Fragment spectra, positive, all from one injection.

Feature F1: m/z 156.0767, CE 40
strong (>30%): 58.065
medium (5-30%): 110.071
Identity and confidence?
Tentatively histidine, NC(Cc1c[nH]cn1)C(=O)O (C6H9N3O2, [M+H]+). Confidence 0.51. The spectrum may be mixed. RT 12.7 min.
Fragment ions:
58.065 = C3H8N+ (loss of C3H2N2O2)
110.071 = C5H8N3+ (loss of CH2O2)
Structure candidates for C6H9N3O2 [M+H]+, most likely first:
histidine, NC(Cc1c[nH]cn1)C(=O)O, p=0.51
other, p=0.49

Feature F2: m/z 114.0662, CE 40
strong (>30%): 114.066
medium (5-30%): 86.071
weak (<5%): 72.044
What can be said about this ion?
[M+H]+ of C4H7N3O; a weak lead is Creatinine, CN1CC(=O)NC1=N or something close to it. Confidence 0.68. RT 13.8 min.
Fragment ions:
72.044 = C3H6NO+ (loss of CH2N2)
86.071 = C3H8N3+ (loss of CO)
114.066 = C4H8N3O+ (precursor)
Structure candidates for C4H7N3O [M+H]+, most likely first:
Creatinine, CN1CC(=O)NC1=N, p=0.34
other, p=0.66

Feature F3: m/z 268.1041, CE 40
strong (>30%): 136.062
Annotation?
Ion formula C10H14N5O4+; adduct and structure open. This scan alone may not settle the call. Confidence 0.98. RT 19.0 min.
Fragment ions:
136.062 = C5H6N5+ (loss of C5H8O4)
Structure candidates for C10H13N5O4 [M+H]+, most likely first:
Adenosine, Nc1ncnc2c1ncn2C1OC(CO)C(O)C1O, p=0.25
2-(hydroxymethyl)-5-(2-imino-1H-purin-9-yl)oxolane-3,4-diol, N=c1nc2c(c[nH]1)ncn2C1OC(CO)C(O)C1O, p=0.06
other, p=0.69

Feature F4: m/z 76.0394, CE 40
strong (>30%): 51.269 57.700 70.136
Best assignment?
Best ion formula, uncertain: C2H6NO2+. This scan alone may not settle the call. Much of the strong signal is not assigned to this ion. RT 11.1 min.

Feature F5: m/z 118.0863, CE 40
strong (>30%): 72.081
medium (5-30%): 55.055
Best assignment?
Ion formula C5H12NO2+; adduct and structure open. Likely class: Carboxylic acids and derivatives. Confidence 1.00. RT 17.2 min.
Fragment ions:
55.055 = C4H7+ (loss of CH5NO2)
72.081 = C4H10N+ (loss of CH2O2)

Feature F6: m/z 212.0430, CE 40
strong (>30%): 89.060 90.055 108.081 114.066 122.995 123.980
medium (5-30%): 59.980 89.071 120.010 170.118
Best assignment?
[M+H]+ of C4H10N3O5P, probably Phosphocreatine, CN(CC(=O)O)C(=N)NP(=O)(O)O. Likely class: Carboxylic acids and derivatives. Confidence 0.87. RT 18.7 min.
Fragment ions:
89.071 = C3H9N2O+ (loss of CH2NO4P)
90.055 = C3H8NO2+ (loss of CH3N2O3P)
114.066 = C4H8N3O+ (loss of H3PO4)
123.980 = CH3NO4P+ (loss of C3H8N2O)
Structure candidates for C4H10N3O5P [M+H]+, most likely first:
Phosphocreatine, CN(CC(=O)O)C(=N)NP(=O)(O)O, p=0.87
other, p=0.13

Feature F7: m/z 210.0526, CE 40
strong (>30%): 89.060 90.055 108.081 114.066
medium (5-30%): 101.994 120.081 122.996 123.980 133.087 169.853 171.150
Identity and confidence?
Ranked ion formulas (unconfirmed): C7H13ClNO4+ 0.11. Low-mass fragments fit 133.087 C6H13O3+, 90.055 C3H8NO2+, 89.060 C4H9O2+. Often a marker: 89.060 (polyethylene glycol unit); isomers are possible. RT 18.5 min.

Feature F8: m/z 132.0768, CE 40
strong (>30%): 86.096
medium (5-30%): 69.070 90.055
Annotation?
Ion formula C4H10N3O2+; adduct and structure open. Much of the strong signal is not assigned to this ion. The spectrum may be mixed. RT 14.5 min.

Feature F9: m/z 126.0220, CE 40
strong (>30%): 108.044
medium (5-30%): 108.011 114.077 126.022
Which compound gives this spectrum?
Best ion formula, uncertain: C2H8NO3S+. The spectrum may be mixed. RT 11.6 min.

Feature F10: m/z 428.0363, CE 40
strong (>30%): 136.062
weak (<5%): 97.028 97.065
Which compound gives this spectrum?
[M+H]+ of C10H15N5O10P2, probably Adenosine 5'-diphosphate, Nc1ncnc2c1ncn2C1OC(COP(=O)(O)OP(=O)(O)O)C(O)C1O. Likely class: Purine nucleotides. Confidence 0.77. RT 17.3 min.
Fragment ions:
97.028 = C5H5O2+
136.062 = C5H6N5+ protonated adenine
Structure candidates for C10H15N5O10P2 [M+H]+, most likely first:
Adenosine 5'-diphosphate, Nc1ncnc2c1ncn2C1OC(COP(=O)(O)OP(=O)(O)O)C(O)C1O, p=0.77
Adenosine 3',5'-diphosphate, Nc1ncnc2c1ncn2C1OC(COP(=O)(O)O)C(OP(=O)(O)O)C1O, p=0.05
other, p=0.18

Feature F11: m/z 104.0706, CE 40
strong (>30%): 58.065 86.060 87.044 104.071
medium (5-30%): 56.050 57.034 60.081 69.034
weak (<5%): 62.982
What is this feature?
[M+H]+ of C4H9NO2, probably gamma-Aminobutyric acid, NCCCC(=O)O. Confidence 0.71. RT 18.2 min.
Fragment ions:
56.050 = C3H6N+ (loss of CH4O2)
57.034 = C3H5O+ (loss of CH5NO)
58.065 = C3H8N+ (loss of CH2O2)
60.081 = C3H10N+ (loss of CO2)
69.034 = C4H5O+ (loss of H2O + NH3)
86.060 = C4H8NO+ (loss of H2O)
87.044 = C4H7O2+ (loss of NH3)
104.071 = C4H10NO2+ (precursor)
Structure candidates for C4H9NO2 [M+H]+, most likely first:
gamma-Aminobutyric acid, NCCCC(=O)O, p=0.71
other, p=0.29

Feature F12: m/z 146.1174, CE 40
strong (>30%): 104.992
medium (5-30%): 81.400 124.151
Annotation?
Ion formula C7H16NO2+; adduct and structure open. This scan alone may not settle the call. Much of the strong signal is not assigned to this ion. The spectrum may be mixed. RT 10.4 min.

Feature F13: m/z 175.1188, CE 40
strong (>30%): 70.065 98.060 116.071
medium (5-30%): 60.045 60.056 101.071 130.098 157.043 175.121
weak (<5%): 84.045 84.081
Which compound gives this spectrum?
Tentatively Arginine, NC(N)=NCCCC(N)C(=O)O (C6H14N4O2, [M+H]+). Confidence 0.57. The spectrum may be mixed. RT 18.2 min.
Fragment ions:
60.045 = C2H6NO+ (loss of C4H9N3O)
70.065 = C4H8N+ (loss of C2H7N3O2)
84.045 = C4H6NO+ (loss of C2H9N3O)
84.081 = C5H10N+ (loss of CH5N3O2)
98.060 = C5H8NO+ (loss of CH7N3O)
101.071 = C4H9N2O+ (loss of C2H6N2O)
116.071 = C5H10NO2+ (loss of CH5N3)
130.098 = C5H12N3O+ (loss of CH3NO)
175.121 = C6H15N4O2+ (precursor)
Structure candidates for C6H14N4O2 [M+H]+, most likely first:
Arginine, NC(N)=NCCCC(N)C(=O)O, p=0.57
5-amino-5-(diaminomethylideneamino)pentanoic acid, NC(N)=NC(N)CCCC(=O)O, p=0.04
other, p=0.39

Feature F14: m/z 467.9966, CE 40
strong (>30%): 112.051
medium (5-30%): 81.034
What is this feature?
[M+H]+ of C9H16N3O13P3; probably dCTP, Nc1ccn(C2CC(O)C(COP(=O)(O)OP(=O)(O)OP(=O)(O)O)O2)c(=O)n1 or a near isomer. Confidence 0.84. RT 15.3 min.
Fragment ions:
81.034 = C5H5O+
112.051 = C4H6N3O+
Structure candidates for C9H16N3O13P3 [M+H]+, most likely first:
dCTP, Nc1ccn(C2CC(O)C(COP(=O)(O)OP(=O)(O)OP(=O)(O)O)O2)c(=O)n1, p=0.21
Nc1ccn(C2OC(COP(=O)(O)OP(=O)(O)OP(=O)(O)O)CC2O)c(=O)n1, p=0.05
other, p=0.74

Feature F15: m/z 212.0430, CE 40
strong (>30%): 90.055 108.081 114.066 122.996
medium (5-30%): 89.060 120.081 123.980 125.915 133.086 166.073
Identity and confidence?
[M+H]+ of C4H10N3O5P, probably Phosphocreatine, CN(CC(=O)O)C(=N)NP(=O)(O)O. Likely class: Carboxylic acids and derivatives. Confidence 0.88. RT 17.5 min.
Fragment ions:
90.055 = C3H8NO2+ (loss of CH3N2O3P)
114.066 = C4H8N3O+ (loss of H3PO4)
123.980 = CH3NO4P+ (loss of C3H8N2O)
Structure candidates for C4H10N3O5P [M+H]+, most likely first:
Phosphocreatine, CN(CC(=O)O)C(=N)NP(=O)(O)O, p=0.88
other, p=0.12

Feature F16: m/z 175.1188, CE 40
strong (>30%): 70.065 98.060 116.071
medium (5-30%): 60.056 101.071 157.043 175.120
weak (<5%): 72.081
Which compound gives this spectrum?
Tentatively Arginine, NC(N)=NCCCC(N)C(=O)O (C6H14N4O2, [M+H]+). Confidence 0.57. The spectrum may be mixed. RT 17.8 min.
Fragment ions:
70.065 = C4H8N+ (loss of C2H7N3O2)
72.081 = C4H10N+ (loss of C2H5N3O2)
98.060 = C5H8NO+ (loss of CH7N3O)
101.071 = C4H9N2O+ (loss of C2H6N2O)
116.071 = C5H10NO2+ (loss of CH5N3)
175.120 = C6H15N4O2+ (precursor)
Structure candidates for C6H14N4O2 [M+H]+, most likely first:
Arginine, NC(N)=NCCCC(N)C(=O)O, p=0.57
5-amino-5-(diaminomethylideneamino)pentanoic acid, NC(N)=NC(N)CCCC(=O)O, p=0.04
other, p=0.39

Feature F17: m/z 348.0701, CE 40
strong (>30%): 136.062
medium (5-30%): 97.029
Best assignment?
[M+H]+ of C10H14N5O7P; a weak lead is adenosine 5'-monophosphate, Nc1ncnc2c1ncn2C1OC(COP(=O)(O)O)C(O)C1O or something close to it. Confidence 0.61. RT 12.0 min.
Fragment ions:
97.029 = C5H5O2+
136.062 = C5H6N5+
Structure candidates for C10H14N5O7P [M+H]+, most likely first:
adenosine 5'-monophosphate, Nc1ncnc2c1ncn2C1OC(COP(=O)(O)O)C(O)C1O, p=0.47
2'-Adenylic acid, Nc1ncnc2c1ncn2C1OC(CO)C(O)C1OP(=O)(O)O, p=0.12
7-(5-O-phosphono-ribofuranosyl)-7H-purin-2-amine, N=c1nc2ncn(C3OC(COP(=O)(O)O)C(O)C3O)c2c[nH]1, p=0.05
3'-AMP, Nc1ncnc2c1ncn2C1OC(CO)C(OP(=O)(O)O)C1O, p=0.04
9-(5-O-phosphono-ribofuranosyl)-9H-purin-2-amine, Nc1ncc2ncn(C3OC(COP(=O)(O)O)C(O)C3O)c2n1, p=0.03
other, p=0.29

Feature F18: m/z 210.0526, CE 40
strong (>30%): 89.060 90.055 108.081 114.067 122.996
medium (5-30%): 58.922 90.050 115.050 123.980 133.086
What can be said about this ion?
Ranked ion formulas (unconfirmed): C7H13ClNO4+ 0.15. Low-mass fragments fit 133.086 C6H13O3+, 115.050 C4H7N2O2+, 90.055 C3H8NO2+, 89.060 C4H9O2+. Often a marker: 133.086 (polyethylene glycol unit), 89.060 (polyethylene glycol unit); isomers are possible. RT 18.9 min.

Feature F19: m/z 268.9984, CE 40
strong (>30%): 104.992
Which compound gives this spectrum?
Probably not a sample metabolite as such: salt cluster ion, C6H9O6Na4+. This scan alone may not settle the call. Confidence 0.95. RT 11.3 min.

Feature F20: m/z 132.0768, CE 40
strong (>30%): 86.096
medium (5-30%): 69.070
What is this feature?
Ion formula C4H10N3O2+; adduct and structure open. Much of the strong signal is not assigned to this ion. The spectrum may be mixed. RT 13.9 min.

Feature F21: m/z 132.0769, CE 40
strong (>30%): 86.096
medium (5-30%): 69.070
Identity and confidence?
Best ion formula, uncertain: C4H10N3O2+. Another ion of the same compound would help confirm this. Much of the strong signal is not assigned to this ion. The spectrum may be mixed. RT 11.8 min.

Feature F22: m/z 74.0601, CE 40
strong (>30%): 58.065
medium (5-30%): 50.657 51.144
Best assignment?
Ion formula C3H8NO+; adduct and structure open. This scan alone may not settle the call. RT 11.5 min.

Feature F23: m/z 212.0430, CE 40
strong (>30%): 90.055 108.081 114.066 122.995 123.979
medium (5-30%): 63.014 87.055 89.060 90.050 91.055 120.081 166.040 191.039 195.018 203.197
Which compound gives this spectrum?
[M+H]+ of C4H10N3O5P, probably Phosphocreatine, CN(CC(=O)O)C(=N)NP(=O)(O)O. Likely class: Carboxylic acids and derivatives. Confidence 0.88. RT 16.7 min.
Fragment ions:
87.055 = C3H7N2O+ (loss of CH4NO4P)
90.055 = C3H8NO2+ (loss of CH3N2O3P)
114.066 = C4H8N3O+ (loss of H3PO4)
123.979 = CH3NO4P+ (loss of C3H8N2O)
Structure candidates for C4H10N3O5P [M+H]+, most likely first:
Phosphocreatine, CN(CC(=O)O)C(=N)NP(=O)(O)O, p=0.88
other, p=0.12

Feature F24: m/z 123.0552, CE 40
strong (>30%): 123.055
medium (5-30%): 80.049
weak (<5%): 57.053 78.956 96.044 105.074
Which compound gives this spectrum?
[M+H]+ of C6H6N2O; a weak lead is Nicotinamide, NC(=O)c1cccnc1 or something close to it. Likely class: Pyridines and derivatives. Confidence 0.53. RT 18.5 min.
Fragment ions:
80.049 = C5H6N+ (loss of HNCO)
96.044 = C5H6NO+ (loss of HCN)
123.055 = C6H7N2O+ (precursor)
Structure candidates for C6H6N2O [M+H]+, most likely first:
Nicotinamide, NC(=O)c1cccnc1, p=0.45
Isonicotinamide, NC(=O)c1ccncc1, p=0.03
other, p=0.52

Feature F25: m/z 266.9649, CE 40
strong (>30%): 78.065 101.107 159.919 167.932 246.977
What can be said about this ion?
Likely inorganic or metal-containing ion. Confidence 0.65. The spectrum may be mixed. RT 11.3 min.

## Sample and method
Source: Mus musculus
Instrument: Thermo Q Exactive Plus Orbitrap
Study design: Bone marrow-derived macrophages from wild-type and ApoE-knockout mice were profiled by HILIC LC-MS metabolomics to test how ApoE affects mitochondrial and central carbon metabolism. Wild-type cells were also stimulated with IL-4.
Material: bone marrow-derived macrophages
Genotype: wild type
Dose: 20 ng/mL
Time: 16 hours
Treatment: IL-4
Title: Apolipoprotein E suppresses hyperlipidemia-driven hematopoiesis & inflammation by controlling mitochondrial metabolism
